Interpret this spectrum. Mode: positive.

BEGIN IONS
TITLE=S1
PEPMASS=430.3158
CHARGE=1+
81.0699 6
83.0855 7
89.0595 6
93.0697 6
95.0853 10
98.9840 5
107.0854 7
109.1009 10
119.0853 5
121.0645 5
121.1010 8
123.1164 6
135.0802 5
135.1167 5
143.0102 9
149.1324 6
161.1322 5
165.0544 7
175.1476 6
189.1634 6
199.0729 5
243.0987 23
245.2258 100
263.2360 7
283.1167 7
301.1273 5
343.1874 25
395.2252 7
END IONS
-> Low-mass fragments fit 161.1322 C12H17+, 149.1324 C11H17+, 135.1167 C10H15+, 123.1164 C9H15+, 121.0645 C8H9O+, 119.0853 C9H11+, 109.1009 C8H13+, 107.0854 C8H11+, 95.0853 C7H11+, 93.0697 C7H9+, 89.0595 C4H9O2+, 83.0855 C6H11+, 81.0699 C6H9+. No confident formula. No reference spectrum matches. Observed at 9.4 min.
